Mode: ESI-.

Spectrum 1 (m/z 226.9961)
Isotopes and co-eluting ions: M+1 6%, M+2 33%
picco 226.9959: 0.13 C6H8ClO7- (precursor)
picco 191.0190: 0.03
picco 173.0085: 0.27 C6H5O6- loss of H3ClO
picco 142.9973: 0.11 C5H3O5- loss of CH5ClO2
picco 129.0184: 0.24 C5H5O4- loss of CH3ClO3
picco 112.9869: 0.77 C4HO4-
picco 111.0076: 0.39 C5H3O3-
picco 99.0076: 1.00 C4H3O3-
picco 85.0283: 0.13 C4H5O2-
picco 83.0126: 0.10 C4H3O2-
picco 73.0282: 0.05 C3H5O2-
picco 71.0125: 0.18 C3H3O2-
picco 57.0333: 0.14 C3H5O-
Result: Likely formula C6H9ClO7 ([M-H]-, ion C6H8ClO7-). Elutes at 5.1 min. Energy setting: 30.
Candidates, with the chance of each: O=C1OC(C(O)CO)C2(O)OC12O as [M+Cl]- 8%; 5-[(1S)-1,2-dihydroxyethyl]-4-hydroperoxyoxolane-2,3-dione, O=C1OC(C(O)CO)C(OO)C1=O as [M+Cl]- 7%; 5-[(1S)-1,2-dihydroxyethyl]-3,3-dihydroxyoxolane-2,4-dione, O=C1OC(C(O)CO)C(=O)C1(O)O as [M+Cl]- 6%; O=C(O)C(O)C(O)C(Cl)C(O)C(=O)O as [M-H]- (in silico) 4%; none of these 75%

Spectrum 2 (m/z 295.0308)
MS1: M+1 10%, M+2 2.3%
picco 173.0087: 0.12 C6H5O6-
picco 142.9977: 0.18 C5H3O5-
picco 129.0184: 0.12 C5H5O4-
picco 112.9869: 0.44 C4HO4-
picco 111.0076: 0.19 C5H3O3-
picco 103.0025: 1.00 C3H3O4-
picco 99.0076: 0.37 C4H3O3-
picco 85.0283: 0.06 C4H5O2-
picco 83.0125: 0.04 C4H3O2-
picco 75.0075: 0.95 C2H3O3-
picco 71.0125: 0.08 C3H3O2-
picco 59.0125: 0.08 C2H3O2-
picco 57.0331: 0.06 C3H5O-
Result: Likely formula C9H12O11 ([M-H]-, ion C9H11O11-). Elutes at 5.1 min. Energy setting: 30.

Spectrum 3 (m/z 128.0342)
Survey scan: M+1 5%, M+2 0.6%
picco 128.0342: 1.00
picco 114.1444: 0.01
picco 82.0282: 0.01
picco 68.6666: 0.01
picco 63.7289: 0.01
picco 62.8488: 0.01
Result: Tentative composition C5H6NO3-. This scan alone may not settle the call. Elutes at 5.1 min. Energy setting: 30.

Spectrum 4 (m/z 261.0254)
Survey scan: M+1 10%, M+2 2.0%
picco 173.0084: 0.11 C6H5O6- loss of C3H4O3
picco 142.9976: 0.55 C5H3O5-
picco 112.9869: 0.15 C4HO4-
picco 99.0077: 0.06 C4H3O3-
picco 87.0075: 1.00 C3H3O3-
Result: Likely formula C9H10O9 ([M-H]-, ion C9H9O9-). Elutes at 5.1 min. Energy setting: 30.

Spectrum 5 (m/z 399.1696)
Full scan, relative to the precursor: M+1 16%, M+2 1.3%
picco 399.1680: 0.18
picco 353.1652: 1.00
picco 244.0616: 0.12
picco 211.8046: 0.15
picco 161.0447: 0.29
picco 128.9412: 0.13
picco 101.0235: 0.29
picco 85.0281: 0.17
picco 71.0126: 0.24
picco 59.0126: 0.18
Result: By mass alone: 101.0235 C4H5O3-, 71.0126 C3H3O2-, 59.0126 C2H3O2-. No formula scored well. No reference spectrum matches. Elutes at 5.1 min. Energy setting: 30.

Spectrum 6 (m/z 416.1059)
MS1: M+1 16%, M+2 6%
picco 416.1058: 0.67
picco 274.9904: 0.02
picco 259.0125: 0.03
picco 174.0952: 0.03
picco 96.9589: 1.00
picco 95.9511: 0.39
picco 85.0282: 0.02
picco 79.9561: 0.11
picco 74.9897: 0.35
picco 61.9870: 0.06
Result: Formula candidates: C14H26NO9S2- (score 0.17, explains 96%). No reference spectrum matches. Elutes at 5.1 min. Energy setting: 30.

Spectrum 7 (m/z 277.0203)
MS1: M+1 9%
picco 215.9645: 0.06
picco 173.0091: 0.12
picco 142.9976: 0.82 C5H3O5-
picco 112.9872: 0.12 C4HO4-
picco 103.0026: 0.78 C3H3O4-
picco 75.0075: 1.00 C2H3O3-
Result: Likely formula C9H10O10 ([M-H]-, ion C9H9O10-). Elutes at 5.1 min. Energy setting: 30.

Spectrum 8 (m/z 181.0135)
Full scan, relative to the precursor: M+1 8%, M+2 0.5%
picco 181.0136: 0.54 C8H5O5- (precursor)
picco 137.0234: 0.16 C7H5O3- loss of CO2
picco 93.0334: 1.00 C6H5O- loss of C2O4
Result: Likely formula C8H6O5 ([M-H]-, ion C8H5O5-). Elutes at 5.1 min. Energy setting: 30.
Candidates for C8H6O5 [M-H]-, with the chance of each: 2-hydroxyisophthalic acid, O=C(O)c1cccc(C(=O)O)c1O 22%; 4-Hydroxyisophthalic acid, O=C(O)c1ccc(O)c(C(=O)O)c1 8%; 5-Hydroxyisophthalic acid, O=C(O)c1cc(O)cc(C(=O)O)c1 7%; 3-Hydroxyphthalic acid, O=C(O)c1cccc(O)c1C(=O)O 6%; 2-Hydroxyterephthalic acid, O=C(O)c1ccc(C(=O)O)c(O)c1 5%; none of these 52%

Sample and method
Sample origin: Arabidopsis thaliana
Acquired on: Thermo Q Exactive HF hybrid Orbitrap
Preparation in this study: Lyophilized tissue extracted with methanol/MTBE/water; lipids on CSH C18 positive mode, polar metabolites on BEH amide HILIC in positive and negative mode, Thermo Q Exactive HF.
Material: plant tissue
Method: HILIC amide, negative mode
Study: Arabidopsis Nit1 knockout metabolomics
Repository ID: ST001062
